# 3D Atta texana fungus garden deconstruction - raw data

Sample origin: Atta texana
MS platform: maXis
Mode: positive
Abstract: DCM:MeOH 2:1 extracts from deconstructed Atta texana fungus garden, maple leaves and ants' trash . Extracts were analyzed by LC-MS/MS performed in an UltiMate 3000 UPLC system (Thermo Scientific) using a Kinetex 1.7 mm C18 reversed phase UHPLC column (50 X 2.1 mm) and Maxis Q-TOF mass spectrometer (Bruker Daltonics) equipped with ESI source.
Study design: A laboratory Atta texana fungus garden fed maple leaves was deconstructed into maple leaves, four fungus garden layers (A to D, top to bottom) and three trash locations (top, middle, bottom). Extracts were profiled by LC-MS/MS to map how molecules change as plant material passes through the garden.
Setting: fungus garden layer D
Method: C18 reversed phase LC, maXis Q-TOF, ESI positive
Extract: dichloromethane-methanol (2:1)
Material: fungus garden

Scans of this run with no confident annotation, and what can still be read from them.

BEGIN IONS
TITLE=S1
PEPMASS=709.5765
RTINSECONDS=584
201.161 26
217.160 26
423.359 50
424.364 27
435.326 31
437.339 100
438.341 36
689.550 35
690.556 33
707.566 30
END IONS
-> Tentative composition C46H77O5+.

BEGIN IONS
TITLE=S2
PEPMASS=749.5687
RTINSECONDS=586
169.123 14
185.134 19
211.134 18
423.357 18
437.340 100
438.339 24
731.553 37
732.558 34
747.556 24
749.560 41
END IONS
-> By mass alone: 169.123 C10H17O2+.

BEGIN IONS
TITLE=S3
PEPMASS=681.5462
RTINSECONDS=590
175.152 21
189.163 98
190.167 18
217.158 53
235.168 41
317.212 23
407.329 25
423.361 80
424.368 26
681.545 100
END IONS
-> Tentative composition C44H73O5+. A better scan would help confirm this.

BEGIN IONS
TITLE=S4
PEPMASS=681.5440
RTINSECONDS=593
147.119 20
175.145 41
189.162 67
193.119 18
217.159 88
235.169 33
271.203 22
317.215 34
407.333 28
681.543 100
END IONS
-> Ion formula C44H73O5+; adduct and structure open. A better scan would help confirm this.

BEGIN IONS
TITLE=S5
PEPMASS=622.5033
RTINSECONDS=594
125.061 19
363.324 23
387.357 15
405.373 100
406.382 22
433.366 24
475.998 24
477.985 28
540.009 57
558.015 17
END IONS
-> Tentative composition C37H68NO6+. A better scan would help confirm this.

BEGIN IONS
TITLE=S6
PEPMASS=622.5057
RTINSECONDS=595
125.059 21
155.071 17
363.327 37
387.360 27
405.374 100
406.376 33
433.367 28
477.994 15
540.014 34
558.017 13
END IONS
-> Tentative composition C37H68NO6+. A better scan would help confirm this. Confidence 0.72.
Peaks: 433.367: C28H49O3+ | 405.374: C27H49O2+ | 363.327: C24H43O2+ | 155.071: C8H11O3+ | 125.059: C7H9O2+

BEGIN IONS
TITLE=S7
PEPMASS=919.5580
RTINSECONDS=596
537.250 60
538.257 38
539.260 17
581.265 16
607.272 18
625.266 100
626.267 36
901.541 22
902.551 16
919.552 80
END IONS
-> Tentative composition C55H75N4O8+. A better scan would help confirm this. Confidence 0.80.
Peaks: 902.551: C55H74N4O7+• | 625.266: C35H37N4O7+ | 581.265: C35H37N2O6+

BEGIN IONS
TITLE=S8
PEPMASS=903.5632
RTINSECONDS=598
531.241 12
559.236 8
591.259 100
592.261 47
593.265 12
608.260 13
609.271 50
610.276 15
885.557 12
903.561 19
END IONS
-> C55H75N4O7+; most likely C55H74N4O7 as [M+H]+. No structure assigned. Class: Tetrapyrroles and derivatives. Confidence 0.87.
Peaks: 903.561: C55H75N4O7+ (precursor) | 609.271: C35H37N4O6+ | 608.260: C35H36N4O6+• | 591.259: C35H35N4O5+ | 559.236: C34H31N4O4+ | 531.241: C33H31N4O3+

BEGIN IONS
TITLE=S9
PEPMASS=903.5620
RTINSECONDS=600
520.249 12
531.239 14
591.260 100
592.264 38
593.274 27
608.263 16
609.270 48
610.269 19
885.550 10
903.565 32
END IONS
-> C55H75N4O7+; most likely C55H74N4O7 as [M+H]+. No structure assigned. Class: Tetrapyrroles and derivatives. Confidence 0.86.
Peaks: 903.565: C55H75N4O7+ (precursor) | 885.550: C55H73N4O6+ | 610.269: C36H38N2O7+• | 609.270: C35H37N4O6+ | 608.263: C37H38NO7+ | 593.274: C35H37N4O5+ | 591.260: C35H35N4O5+ | 520.249: C34H34NO4+

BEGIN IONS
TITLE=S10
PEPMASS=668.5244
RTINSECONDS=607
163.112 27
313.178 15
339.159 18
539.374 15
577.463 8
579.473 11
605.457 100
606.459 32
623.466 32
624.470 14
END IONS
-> Mass differences fit C2H7N to 623.466. By mass alone: 163.112 C11H15O+.

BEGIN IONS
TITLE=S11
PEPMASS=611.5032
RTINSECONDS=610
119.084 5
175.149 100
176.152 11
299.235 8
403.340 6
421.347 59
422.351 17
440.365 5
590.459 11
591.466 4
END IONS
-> Ion formula C40H67O4+; adduct and structure open. A better scan would help confirm this.

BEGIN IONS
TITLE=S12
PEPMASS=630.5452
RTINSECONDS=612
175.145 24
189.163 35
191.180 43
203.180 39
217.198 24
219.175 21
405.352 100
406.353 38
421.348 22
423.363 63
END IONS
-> Tentative composition C40H72NO4+. A better scan would help confirm this. Some main peaks are unassigned, so the spectrum may be mixed.

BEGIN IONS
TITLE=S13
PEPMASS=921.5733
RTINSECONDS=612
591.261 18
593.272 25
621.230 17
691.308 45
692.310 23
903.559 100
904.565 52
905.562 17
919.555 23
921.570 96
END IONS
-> Tentative composition C55H77N4O8+.

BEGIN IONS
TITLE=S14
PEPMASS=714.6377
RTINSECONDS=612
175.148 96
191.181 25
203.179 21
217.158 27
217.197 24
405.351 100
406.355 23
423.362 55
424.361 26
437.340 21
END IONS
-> C46H84NO4+; most likely C46H80O4 as [M+NH4]+. No structure assigned. Some main peaks are unassigned, so the spectrum may be mixed.

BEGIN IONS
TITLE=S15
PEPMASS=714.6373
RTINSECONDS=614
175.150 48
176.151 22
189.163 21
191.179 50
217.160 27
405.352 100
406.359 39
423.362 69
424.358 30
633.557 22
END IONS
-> C46H84NO4+; most likely C46H80O4 as [M+NH4]+. No structure assigned. Some main peaks are unassigned, so the spectrum may be mixed.

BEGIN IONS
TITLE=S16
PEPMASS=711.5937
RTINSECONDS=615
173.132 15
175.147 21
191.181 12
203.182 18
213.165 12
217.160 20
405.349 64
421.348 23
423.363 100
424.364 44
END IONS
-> Tentative composition C46H79O5+. A better scan would help confirm this.

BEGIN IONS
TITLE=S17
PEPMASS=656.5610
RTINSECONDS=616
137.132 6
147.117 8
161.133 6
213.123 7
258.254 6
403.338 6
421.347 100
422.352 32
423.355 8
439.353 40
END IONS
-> Ion formula C42H74NO4+; adduct and structure open. A better scan would help confirm this. Some main peaks are unassigned, so the spectrum may be mixed.

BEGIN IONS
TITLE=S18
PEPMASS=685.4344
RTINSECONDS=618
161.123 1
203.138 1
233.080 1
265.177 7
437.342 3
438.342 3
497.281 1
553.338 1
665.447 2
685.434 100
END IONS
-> Ion formula C42H63NaO4P+; adduct and structure open. Another ion of the same compound would help confirm this.

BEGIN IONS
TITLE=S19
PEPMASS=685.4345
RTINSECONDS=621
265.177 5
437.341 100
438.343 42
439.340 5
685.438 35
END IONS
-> Ion formula C42H63NaO4P+; adduct and structure open. Another ion of the same compound would help confirm this.

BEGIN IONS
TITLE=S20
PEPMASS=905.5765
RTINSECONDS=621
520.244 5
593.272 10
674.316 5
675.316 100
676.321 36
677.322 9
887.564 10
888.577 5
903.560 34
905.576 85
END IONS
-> Tentative composition C55H77N4O7+. Another ion of the same compound would help confirm this. Confidence 0.82.
Peaks: 905.576: C55H77N4O7+ (precursor) | 887.564: C55H75N4O6+ | 675.316: C42H45NO7+• | 520.244: C29H34N3O6+

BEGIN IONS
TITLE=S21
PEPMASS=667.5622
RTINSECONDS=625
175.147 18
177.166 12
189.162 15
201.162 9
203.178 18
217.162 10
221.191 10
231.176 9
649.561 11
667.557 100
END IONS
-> No annotation.

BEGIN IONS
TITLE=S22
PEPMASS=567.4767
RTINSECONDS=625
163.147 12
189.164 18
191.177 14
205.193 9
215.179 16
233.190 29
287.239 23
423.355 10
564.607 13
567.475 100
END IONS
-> Tentative composition C38H63O3+.

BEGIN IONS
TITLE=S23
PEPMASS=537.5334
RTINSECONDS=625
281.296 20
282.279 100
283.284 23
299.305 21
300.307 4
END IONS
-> Tentatively N-[2-(hexadecanoylamino)ethyl]hexadecanamide, CCCCCCCCCCCCCCCC(=O)NCCNC(=O)CCCCCCCCCCCCCCC or a related isomer (C34H68N2O2, [M+H]+). Class: Fatty Acyls. Confidence 0.68.
Candidates for C34H68N2O2 [M+H]+, with the chance of each: 68% N-[2-(hexadecanoylamino)ethyl]hexadecanamide, CCCCCCCCCCCCCCCC(=O)NCCNC(=O)CCCCCCCCCCCCCCC | 32% something else
Peaks: 299.305: C18H39N2O+ | 282.279: C18H36NO+ | 281.296: C18H37N2+

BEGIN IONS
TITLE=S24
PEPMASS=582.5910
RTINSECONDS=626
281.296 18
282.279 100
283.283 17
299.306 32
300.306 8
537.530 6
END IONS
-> [M+NH4]+ of C36H72N2O2; probably N-[2-(hexadecanoylamino)ethyl]octadecanamide, CCCCCCCCCCCCCCCCCC(=O)NCCNC(=O)CCCCCCCCCCCCCCC or a near isomer. Confidence 0.71.
Candidates for C36H72N2O2 [M+NH4]+, with the chance of each: 71% N-[2-(hexadecanoylamino)ethyl]octadecanamide, CCCCCCCCCCCCCCCCCC(=O)NCCNC(=O)CCCCCCCCCCCCCCC | 29% something else
Peaks: 299.306: C18H39N2O+ | 282.279: C18H36NO+ | 281.296: C18H37N2+

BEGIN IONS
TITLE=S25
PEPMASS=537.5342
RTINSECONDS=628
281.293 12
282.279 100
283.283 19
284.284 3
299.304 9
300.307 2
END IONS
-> Tentatively N-[2-(hexadecanoylamino)ethyl]hexadecanamide, CCCCCCCCCCCCCCCC(=O)NCCNC(=O)CCCCCCCCCCCCCCC or a related isomer (C34H68N2O2, [M+H]+). Class: Fatty Acyls. Confidence 0.68.
Candidates for C34H68N2O2 [M+H]+, with the chance of each: 68% N-[2-(hexadecanoylamino)ethyl]hexadecanamide, CCCCCCCCCCCCCCCC(=O)NCCNC(=O)CCCCCCCCCCCCCCC | 32% something else
Peaks: 299.304: C18H39N2O+ | 282.279: C18H36NO+

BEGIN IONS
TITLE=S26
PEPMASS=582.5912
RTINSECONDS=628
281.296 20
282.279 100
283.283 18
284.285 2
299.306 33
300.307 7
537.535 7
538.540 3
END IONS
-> [M+NH4]+ of C36H72N2O2; probably N-[2-(hexadecanoylamino)ethyl]octadecanamide, CCCCCCCCCCCCCCCCCC(=O)NCCNC(=O)CCCCCCCCCCCCCCC or a near isomer. Confidence 0.71.
Candidates for C36H72N2O2 [M+NH4]+, with the chance of each: 71% N-[2-(hexadecanoylamino)ethyl]octadecanamide, CCCCCCCCCCCCCCCCCC(=O)NCCNC(=O)CCCCCCCCCCCCCCC | 29% something else
Peaks: 537.535: C34H69N2O2+ | 299.306: C18H39N2O+ | 282.279: C18H36NO+ | 281.296: C18H37N2+

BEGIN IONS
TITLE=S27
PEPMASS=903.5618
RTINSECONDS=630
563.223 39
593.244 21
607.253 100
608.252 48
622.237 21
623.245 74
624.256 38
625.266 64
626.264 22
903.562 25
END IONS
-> Tentative composition C55H75N4O7+. Class: Tetrapyrroles and derivatives. Confidence 0.69.
Peaks: 625.266: C35H37N4O7+ | 624.256: C35H36N4O7+• | 608.252: C36H36N2O7+• | 607.253: C35H35N4O6+

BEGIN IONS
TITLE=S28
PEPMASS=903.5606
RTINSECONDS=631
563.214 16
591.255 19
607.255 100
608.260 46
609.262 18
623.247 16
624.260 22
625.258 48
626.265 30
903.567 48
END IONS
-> C55H75N4O7+; most likely C55H74N4O7 as [M+H]+. No structure assigned. A better scan would help confirm this. Confidence 0.77.
Peaks: 903.567: C55H75N4O7+ (precursor) | 624.260: C35H36N4O7+• | 623.247: C35H35N4O7+ | 607.255: C35H35N4O6+

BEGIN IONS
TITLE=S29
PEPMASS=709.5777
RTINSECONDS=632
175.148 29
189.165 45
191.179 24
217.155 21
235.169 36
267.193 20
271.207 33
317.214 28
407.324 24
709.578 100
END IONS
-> Tentative composition C46H77O5+. A better scan would help confirm this.

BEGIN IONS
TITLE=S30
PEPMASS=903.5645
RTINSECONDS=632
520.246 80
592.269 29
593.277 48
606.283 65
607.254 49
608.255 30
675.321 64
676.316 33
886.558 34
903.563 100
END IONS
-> C55H75N4O7+; most likely C55H74N4O7 as [M+H]+. No structure assigned. Confidence 0.75.
Peaks: 903.563: C55H75N4O7+ (precursor) | 886.558: C55H74N4O6+• | 676.316: C41H44N2O7+• | 675.321: C42H45NO7+• | 607.254: C35H35N4O6+ | 606.283: C38H40NO6+ | 593.277: C35H37N4O5+ | 592.269: C37H38NO6+

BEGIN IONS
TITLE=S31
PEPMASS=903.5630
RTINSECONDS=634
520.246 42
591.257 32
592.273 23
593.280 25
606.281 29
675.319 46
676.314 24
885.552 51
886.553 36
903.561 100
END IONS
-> C55H75N4O7+; most likely C55H74N4O7 as [M+H]+. No structure assigned. Class: Tetrapyrroles and derivatives. Confidence 0.82.
Peaks: 903.561: C55H75N4O7+ (precursor) | 885.552: C55H73N4O6+ | 676.314: C41H44N2O7+• | 675.319: C40H43N4O6+ | 606.281: C38H40NO6+ | 593.280: C37H39NO6+• | 591.257: C35H35N4O5+

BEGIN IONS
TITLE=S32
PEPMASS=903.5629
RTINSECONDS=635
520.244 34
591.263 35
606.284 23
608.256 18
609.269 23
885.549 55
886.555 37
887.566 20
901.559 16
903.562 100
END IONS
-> C55H75N4O7+; most likely C55H74N4O7 as [M+H]+. No structure assigned. Class: Tetrapyrroles and derivatives. Confidence 0.80.
Peaks: 886.555: C55H74N4O6+• | 885.549: C55H73N4O6+ | 609.269: C35H37N4O6+ | 606.284: C38H40NO6+ | 591.263: C37H37NO6+• | 520.244: C29H34N3O6+

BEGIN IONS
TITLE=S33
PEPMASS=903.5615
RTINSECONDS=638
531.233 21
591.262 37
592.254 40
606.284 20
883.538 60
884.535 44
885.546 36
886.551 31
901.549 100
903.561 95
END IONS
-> Tentative composition C55H75N4O7+. A better scan would help confirm this.

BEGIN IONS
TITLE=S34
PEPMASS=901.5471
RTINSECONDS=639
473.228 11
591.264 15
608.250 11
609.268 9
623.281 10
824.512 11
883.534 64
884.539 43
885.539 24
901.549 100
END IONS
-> Tentative composition C55H73N4O7+. A better scan would help confirm this. Confidence 0.69.
Peaks: 901.549: C55H73N4O7+ (precursor) | 884.539: C55H72N4O6+• | 883.534: C55H71N4O6+ | 824.512: C54H68N2O5+• | 609.268: C35H37N4O6+ | 608.250: C36H36N2O7+• | 591.264: C37H37NO6+•
